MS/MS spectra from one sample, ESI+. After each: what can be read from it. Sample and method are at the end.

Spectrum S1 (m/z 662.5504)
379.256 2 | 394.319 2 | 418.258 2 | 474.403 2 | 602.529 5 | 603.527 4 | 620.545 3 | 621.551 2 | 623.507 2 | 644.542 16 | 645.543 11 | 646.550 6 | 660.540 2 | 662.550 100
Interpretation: Precursor loses H2O to 644.542, C2H4O2 to 602.529. Ranked ion formulas (unconfirmed): C39H72N3O5+ (score 0.12, explains 74%). Eluted at 851 s.

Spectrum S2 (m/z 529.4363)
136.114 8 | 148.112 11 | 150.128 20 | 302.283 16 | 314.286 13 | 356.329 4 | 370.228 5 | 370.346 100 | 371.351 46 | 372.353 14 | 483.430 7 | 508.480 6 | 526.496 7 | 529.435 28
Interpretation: Fragments with one fitting formula: 136.114 C9H14N+. Ranked ion formulas (unconfirmed): C28H57N4O5+ (score 0.18, explains 80%). Eluted at 809 s.

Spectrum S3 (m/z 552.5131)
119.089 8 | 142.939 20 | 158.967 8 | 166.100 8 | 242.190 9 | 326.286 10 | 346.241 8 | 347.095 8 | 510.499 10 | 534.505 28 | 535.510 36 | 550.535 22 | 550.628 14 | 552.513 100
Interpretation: Precursor loses H2O to 534.505, C2H2O to 510.499. Eluted at 840 s.

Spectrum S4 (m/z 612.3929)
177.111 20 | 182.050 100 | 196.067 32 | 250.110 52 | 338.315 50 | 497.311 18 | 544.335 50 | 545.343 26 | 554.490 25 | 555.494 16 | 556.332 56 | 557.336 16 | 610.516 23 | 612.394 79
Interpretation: Precursor loses C4H8 to 556.332. Eluted at 816 s.

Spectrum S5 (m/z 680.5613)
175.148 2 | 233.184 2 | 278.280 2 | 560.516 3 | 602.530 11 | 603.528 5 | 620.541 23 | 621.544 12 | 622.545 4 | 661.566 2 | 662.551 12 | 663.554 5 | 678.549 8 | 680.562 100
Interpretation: Precursor loses H2O to 662.551, C2H4O2 to 620.541. Eluted at 816 s.

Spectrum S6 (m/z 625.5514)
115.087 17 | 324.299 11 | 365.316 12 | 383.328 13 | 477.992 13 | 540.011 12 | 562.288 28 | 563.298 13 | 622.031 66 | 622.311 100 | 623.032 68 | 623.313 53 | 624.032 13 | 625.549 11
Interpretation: Best ion formula, uncertain: C37H73N2O5+. This scan alone may not settle the call. Much of the strong signal is not assigned to this ion. Eluted at 802 s.

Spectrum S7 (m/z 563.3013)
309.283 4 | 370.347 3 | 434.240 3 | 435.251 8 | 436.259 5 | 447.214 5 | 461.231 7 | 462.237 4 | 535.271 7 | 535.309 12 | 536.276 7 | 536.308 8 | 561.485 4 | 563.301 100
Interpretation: Precursor loses CO to 535.309, C2H4 to 535.271. Eluted at 819 s.

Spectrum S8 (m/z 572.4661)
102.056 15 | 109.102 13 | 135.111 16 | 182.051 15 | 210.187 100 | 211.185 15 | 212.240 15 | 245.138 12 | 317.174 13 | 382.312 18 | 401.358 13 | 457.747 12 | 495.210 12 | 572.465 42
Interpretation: Fragments with one fitting formula: 102.056 C4H8NO2+. Eluted at 820 s.

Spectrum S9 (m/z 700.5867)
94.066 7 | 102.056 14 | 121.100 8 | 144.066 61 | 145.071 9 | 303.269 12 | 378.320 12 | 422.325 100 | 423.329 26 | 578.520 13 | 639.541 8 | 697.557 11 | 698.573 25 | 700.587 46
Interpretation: Fragments with one fitting formula: 102.056 C4H8NO2+, 94.066 C6H8N+. Ranked ion formulas (unconfirmed): C39H78N3O7+ (score 0.08, explains 93%). Eluted at 796 s.

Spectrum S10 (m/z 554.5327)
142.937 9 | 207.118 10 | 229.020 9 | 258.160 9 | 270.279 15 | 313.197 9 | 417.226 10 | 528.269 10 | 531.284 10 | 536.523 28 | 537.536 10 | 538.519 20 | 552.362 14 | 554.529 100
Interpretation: Precursor loses H2O to 536.523. Ranked ion formulas (unconfirmed): C38H68NO+ (score 0.53, explains 35%). The first would be C38H67NO as [M+H]+. Under C38H68NO+: main product ions: 536.523 C38H66N+, 270.279 C17H36NO+. Eluted at 880 s.

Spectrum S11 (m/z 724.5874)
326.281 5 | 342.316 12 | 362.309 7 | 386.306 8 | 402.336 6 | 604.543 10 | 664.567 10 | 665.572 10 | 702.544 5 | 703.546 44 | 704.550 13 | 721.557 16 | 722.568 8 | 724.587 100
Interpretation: Precursor loses C2H4O2 to 664.567. Eluted at 800 s.

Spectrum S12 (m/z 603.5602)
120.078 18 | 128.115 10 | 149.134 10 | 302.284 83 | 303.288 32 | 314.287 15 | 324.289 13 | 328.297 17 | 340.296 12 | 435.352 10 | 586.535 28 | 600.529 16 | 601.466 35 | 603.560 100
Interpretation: Possibly a dimer of the ion at 302.284. Precursor loses NH3 to 586.535. Fragments with one fitting formula: 149.134 C11H17+. Eluted at 813 s.

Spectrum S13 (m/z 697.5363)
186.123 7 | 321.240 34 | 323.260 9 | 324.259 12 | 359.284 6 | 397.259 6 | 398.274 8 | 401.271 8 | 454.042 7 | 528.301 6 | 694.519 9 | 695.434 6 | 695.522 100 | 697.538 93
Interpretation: Best ion formula, uncertain: C42H74NaO6+. Another ion of the same compound would help confirm this. Eluted at 848 s.

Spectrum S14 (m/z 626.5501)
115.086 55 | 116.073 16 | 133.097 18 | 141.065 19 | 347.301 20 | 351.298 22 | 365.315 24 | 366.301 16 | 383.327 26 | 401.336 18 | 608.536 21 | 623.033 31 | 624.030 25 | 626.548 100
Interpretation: Best ion formula, uncertain: C37H73N2O5+. The selected precursor is its M+1 isotope peak. Confidence 0.70. Eluted at 799 s.

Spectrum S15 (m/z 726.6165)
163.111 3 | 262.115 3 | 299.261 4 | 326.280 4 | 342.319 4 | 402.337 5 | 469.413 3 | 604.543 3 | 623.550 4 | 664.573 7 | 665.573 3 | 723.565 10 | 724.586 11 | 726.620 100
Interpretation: Unknown. Eluted at 807 s.

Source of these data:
Listed for the study as a whole: Homo sapiens, Rattus norvegicus
Instrument: maXis
Preparation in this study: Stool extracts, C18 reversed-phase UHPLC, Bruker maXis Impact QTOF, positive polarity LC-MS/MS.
Material: stool
Method: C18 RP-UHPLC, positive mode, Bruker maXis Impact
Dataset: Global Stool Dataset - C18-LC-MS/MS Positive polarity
